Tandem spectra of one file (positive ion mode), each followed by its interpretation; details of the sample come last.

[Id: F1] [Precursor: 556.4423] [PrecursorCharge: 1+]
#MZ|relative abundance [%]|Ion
57.0705|9|C4H9+
59.0499|21|C3H7O+
70.0657|4|
74.0971|100|
117.0912|7|C6H13O2+
218.8057|11|
257.2307|3|
303.3326|4|
Best ion formula, uncertain: C28H62NO9+. This spectrum alone may not be enough to confirm it. tR 207 s.

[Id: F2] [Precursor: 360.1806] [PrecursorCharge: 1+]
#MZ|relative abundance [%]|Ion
69.0705|12|C5H9+
70.0656|8|C4H8N+
103.0393|10|C4H7O3+
105.0702|28|C8H9+
121.0651|41|C8H9O+
144.0809|8|C10H10N+
155.0730|18|C11H9N+•
156.0807|33|C11H10N+
158.0971|9|C11H12N+
167.0727|9|
168.0807|37|C12H10N+ (loss of C8H16O5)
170.0964|8|C12H12N+ (loss of C8H14O5)
180.0809|8|C13H10N+ (loss of C7H16O5)
181.0888|7|
182.0968|12|C13H12N+ (loss of C7H14O5)
185.0838|10|C12H11NO+•
186.0908|9|
196.0760|9|C13H10NO+ (loss of C7H16O4)
198.0915|12|C13H12NO+ (loss of C7H14O4)
212.1425|15|
214.0864|22|C13H12NO2+ (loss of C7H14O3)
224.1433|28|C16H18N+ (loss of C4H8O5)
240.1747|22|C17H22N+ (loss of C3H4O5)
254.1539|33|C17H20NO+ (loss of C3H6O4)
258.1491|19|C16H20NO2+ (loss of C4H6O3)
270.1488|100|C17H20NO2+ (loss of C3H6O3)
282.1485|55|
296.1646|34|C19H22NO2+ (loss of CH2O2 + H2O)
298.1454|8|C18H20NO3+ (loss of C2H6O2)
300.1592|49|C18H22NO3+ (loss of C2H4O2)
303.3279|14|
314.1754|23|C19H24NO3+ (loss of CH2O2)
324.1605|13|C20H22NO3+ (loss of 2 H2O)
328.2464|10|
342.1685|8|
360.1853|35|precursor
Ion C20H26NO5+, likely [M+H]+ of C20H25NO5; structure open. tR 208 s.

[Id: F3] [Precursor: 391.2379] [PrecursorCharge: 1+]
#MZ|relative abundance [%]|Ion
68.0037|3|
79.0550|4|C6H7+
83.0498|5|C5H7O+
91.0551|3|C7H7+
103.0548|3|C8H7+
105.0702|27|C8H9+
111.0443|15|C6H7O2+
121.0650|29|C8H9O+
137.1081|8|C8H13N2+
145.0765|11|C9H9N2+
149.1698|3|
163.1233|7|C10H15N2+
179.1548|11|C11H19N2+
217.9917|6|
218.0173|11|
243.1868|7|C16H23N2+ (loss of C9H8O2)
249.2337|4|
265.1339|5|C17H17N2O+ (loss of C8H14O)
271.1525|4|
271.1829|10|
271.2174|4|C18H27N2+ (loss of C7H4O2)
303.3352|4|
391.2392|100|precursor
Best ion formula, uncertain: C25H31N2O2+. tR 209 s.

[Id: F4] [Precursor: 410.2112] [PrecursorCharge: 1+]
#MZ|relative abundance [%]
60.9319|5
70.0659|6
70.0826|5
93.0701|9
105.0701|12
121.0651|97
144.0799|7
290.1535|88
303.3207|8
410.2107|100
Low-mass fragments fit 121.0651 C8H9O+, 105.0701 C8H9+, 93.0701 C7H9+. tR 212 s.

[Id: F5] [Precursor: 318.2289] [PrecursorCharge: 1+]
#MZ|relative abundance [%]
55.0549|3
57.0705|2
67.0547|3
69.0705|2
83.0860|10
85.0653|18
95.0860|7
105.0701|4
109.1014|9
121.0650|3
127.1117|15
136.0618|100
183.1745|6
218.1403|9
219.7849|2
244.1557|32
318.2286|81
Candidate ion formulas, none certain: C17H28N5O+ 0.37. Low-mass fragments fit 136.0618 C5H6N5+, 127.1117 C8H15O+, 109.1014 C8H13+, 95.0860 C7H11+, 85.0653 C5H9O+, 83.0860 C6H11+. Possible markers: 136.0618 (protonated adenine). tR 214 s.

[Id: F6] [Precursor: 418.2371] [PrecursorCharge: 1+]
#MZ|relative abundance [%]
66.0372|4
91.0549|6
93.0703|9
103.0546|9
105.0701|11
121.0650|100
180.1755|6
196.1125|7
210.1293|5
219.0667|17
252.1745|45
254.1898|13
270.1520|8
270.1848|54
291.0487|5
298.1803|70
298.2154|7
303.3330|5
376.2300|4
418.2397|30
Low-mass fragments fit 121.0650 C8H9O+, 105.0701 C8H9+, 103.0546 C8H7+, 93.0703 C7H9+, 91.0549 C7H7+. tR 216 s.

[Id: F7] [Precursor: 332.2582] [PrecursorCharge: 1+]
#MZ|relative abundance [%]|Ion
69.0707|2|C5H9+
81.0706|3|C6H9+
91.0550|3|C7H7+
105.0702|21|C8H9+
106.0735|5|
121.0648|9|C8H9O+
129.8501|2|
136.0619|14|
176.1435|5|C12H18N+ (loss of C9H16O2)
177.1477|3|
203.1071|3|C13H15O2+ (loss of C8H19N)
204.1099|7|
206.1030|6|
211.9849|2|
230.1904|2|C16H24N+ (loss of C5H10O2)
232.2062|39|C16H26N+ (loss of C5H8O2)
303.3290|3|
332.2609|100|precursor
Ion C21H34NO2+, likely [M+H]+ of C21H33NO2; structure open. tR 217 s.

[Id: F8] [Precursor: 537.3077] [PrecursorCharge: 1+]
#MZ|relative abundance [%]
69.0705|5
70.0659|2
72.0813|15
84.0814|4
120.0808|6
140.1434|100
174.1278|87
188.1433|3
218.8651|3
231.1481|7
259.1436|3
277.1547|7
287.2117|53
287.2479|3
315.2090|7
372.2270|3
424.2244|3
Low-mass fragments fit 174.1278 C12H16N+, 140.1434 C9H18N+, 120.0808 C8H10N+, 72.0813 C4H10N+, 69.0705 C5H9+. tR 221 s.

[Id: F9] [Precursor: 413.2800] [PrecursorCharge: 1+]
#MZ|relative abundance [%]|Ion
91.0548|4|C7H7+
103.0546|5|C8H7+
105.0703|12|C8H9+
107.0498|4|C7H7O+
114.9527|3|
118.0656|3|
121.0649|38|C8H9O+
136.0615|6|
140.1435|4|C9H18N+
144.0807|7|C10H10N+
146.0601|29|C9H8NO+
179.1541|6|C11H19N2+
188.0703|33|C11H10NO2+
226.1335|4|
226.1589|100|C16H20N+ (loss of C9H17NO3)
228.1752|11|C16H22N+ (loss of C9H15NO3)
234.8743|3|
265.1680|7|
292.1313|4|
293.2232|34|C17H29N2O2+ (loss of C8H8O)
303.3110|7|
303.3517|6|
371.3193|3|
413.2787|51|precursor
Best ion formula, uncertain: C25H37N2O3+. tR 221 s.

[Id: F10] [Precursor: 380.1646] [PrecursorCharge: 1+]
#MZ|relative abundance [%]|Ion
79.0546|9|C6H7+
93.9221|1|
103.0546|34|C8H7+
105.0702|6|C8H9+
107.0495|27|C7H7O+
121.0648|6|C8H9O+
131.0492|22|C9H7O+
149.0600|2|C9H9O2+
232.1121|49|C17H14N+ (loss of C9H8O2)
232.2051|7|
254.1734|2|
262.8610|1|
266.7340|1|
280.2280|1|
281.1645|2|
303.3353|4|
308.2586|3|
325.1137|1|
380.1646|100|precursor
Ion C26H22NO2+, likely [M]+ of C26H22NO2; structure open. tR 222 s.
Ranked candidates for C26H22NO2 [M]+: 7% O=C(O)C(Cc1ccccc1)[n+]1cc(-c2ccccc2)cc(-c2ccccc2)c1 (in silico); 5% O=C(O)C(Cc1ccccc1)[n+]1c(-c2ccccc2)cccc1-c1ccccc1 (in silico); 88% something else

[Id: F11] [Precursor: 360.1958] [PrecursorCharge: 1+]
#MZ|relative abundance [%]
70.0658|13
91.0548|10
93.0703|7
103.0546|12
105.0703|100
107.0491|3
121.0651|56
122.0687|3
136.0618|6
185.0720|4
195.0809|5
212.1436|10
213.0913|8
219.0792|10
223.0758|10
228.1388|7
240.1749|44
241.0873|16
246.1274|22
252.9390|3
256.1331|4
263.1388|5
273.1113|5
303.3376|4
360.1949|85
Candidate ion formulas, none certain: C24H26NO2+ 0.68. The first would be C24H25NO2 as [M+H]+. If C24H26NO2+: peaks explained: 256.1331 C16H18NO2+, 246.1274 C18H16N+, 240.1749 C17H22N+, 228.1388 C15H18NO+, 223.0758 C15H11O2+, 213.0913 C14H13O2+, 212.1436 C15H18N+, 195.0809 C14H11O+, 121.0651 C8H9O+, 105.0703 C8H9+, 103.0546 C8H7+, 93.0703 C7H9+, 91.0548 C7H7+, 70.0658 C4H8N+. tR 226 s.

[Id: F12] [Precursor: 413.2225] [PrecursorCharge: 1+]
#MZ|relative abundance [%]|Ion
93.0705|2|
105.0701|9|C8H9+
107.0491|2|
118.0654|4|C8H8N+
121.0652|17|C8H9O+
136.0620|12|
144.0814|7|C10H10N+
146.0602|31|C9H8NO+
170.0597|3|
188.0705|30|C11H10NO2+
226.1591|100|C16H20N+ (loss of C11H9NO2)
226.1849|3|
265.1692|5|
279.1703|3|
293.2249|11|
303.3185|2|
413.2217|28|precursor
Best ion formula, uncertain: C27H29N2O2+. tR 226 s.
Ranked candidates for C27H28N2O2 [M+H]+: 16% O=C(O)C(Cc1c[nH]c2ccccc12)NCCCC(c1ccccc1)c1ccccc1 (in silico); 84% something else

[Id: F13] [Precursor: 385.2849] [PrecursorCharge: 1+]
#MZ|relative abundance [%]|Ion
69.0704|5|C5H9+
84.9846|5|
105.0700|29|C8H9+
121.0647|43|C8H9O+
134.0964|6|C9H12N+
191.1538|7|C12H19N2+ (loss of C12H18O2)
219.0637|12|
237.2318|14|
246.1852|9|C16H24NO+ (loss of C8H13NO)
265.2264|8|
303.3212|6|
311.2108|8|
367.2732|13|
385.2862|100|precursor
Best ion formula, uncertain: C24H37N2O2+. tR 230 s.

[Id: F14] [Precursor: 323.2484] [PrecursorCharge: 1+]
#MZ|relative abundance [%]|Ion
69.0704|5|C5H9+
73.0654|2|
86.0972|3|
105.0705|9|C8H9+
137.1079|5|C8H13N2+ (loss of C14H18)
144.0808|100|C10H10N+ (loss of C12H21N)
150.1281|4|
153.1028|6|
180.1749|46|C12H22N+ (loss of C10H9N)
194.1914|8|C13H24N+ (loss of C9H7N)
197.1648|56|
200.1081|3|
209.2011|29|C13H25N2+ (loss of C9H6)
212.2023|6|
219.0623|8|
219.0871|6|
225.2048|4|
230.0111|2|
256.1229|3|
274.1344|4|
302.1293|2|
303.3427|3|
318.1238|4|
Best ion formula, uncertain: C22H31N2+. tR 231 s.

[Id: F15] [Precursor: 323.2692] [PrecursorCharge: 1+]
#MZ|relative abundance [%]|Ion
56.9656|1|
57.0709|1|C4H9+
69.0706|3|C5H9+
91.0546|1|C7H7+
105.0703|4|C8H9+
121.0647|1|C8H9O+
137.1080|2|C8H13N2+ (loss of C11H22O2)
144.0809|21|C10H10N+ (loss of C9H25NO2)
153.1030|3|C8H13N2O+ (loss of C11H22O)
180.1602|2|
180.1751|11|C12H22N+ (loss of C7H13NO2)
194.1908|4|C13H24N+ (loss of C6H11NO2)
197.1648|27|C11H21N2O+ (loss of C8H14O)
209.2013|12|C13H25N2+ (loss of C6H10O2)
212.2006|3|C13H26NO+ (loss of C6H9NO)
216.8616|5|
216.8878|3|
223.2181|1|C14H27N2+ (loss of C5H8O2)
230.1290|1|
246.1400|1|
256.1237|2|
261.0239|1|
267.2092|2|
277.2666|1|
300.1092|1|
303.3210|2|
318.1223|3|
323.2704|100|precursor
Best ion formula, uncertain: C19H35N2O2+. tR 231 s.

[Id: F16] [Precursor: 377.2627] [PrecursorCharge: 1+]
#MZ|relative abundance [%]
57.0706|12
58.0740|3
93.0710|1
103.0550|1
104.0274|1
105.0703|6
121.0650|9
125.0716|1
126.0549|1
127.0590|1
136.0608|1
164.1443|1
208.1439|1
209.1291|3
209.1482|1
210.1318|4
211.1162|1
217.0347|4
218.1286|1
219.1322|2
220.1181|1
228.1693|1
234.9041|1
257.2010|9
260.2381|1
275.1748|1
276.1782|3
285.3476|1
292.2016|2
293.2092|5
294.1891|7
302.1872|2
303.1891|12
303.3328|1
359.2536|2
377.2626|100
Composition C21H34N3O3+; not identified further. The selected precursor is its M+1 isotope peak. tR 234 s.

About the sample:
Sample origin: Staphylococcus
MS platform: Q Exactive HF
Preparation in this study: Butanol extraction of culture supernatant; LC-MS/MS on Q Exactive HF.
Medium: BHI
Study: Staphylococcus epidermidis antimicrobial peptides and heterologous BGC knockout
Tags: Antimicrobial Peptides, Non-targeted Metabolomics
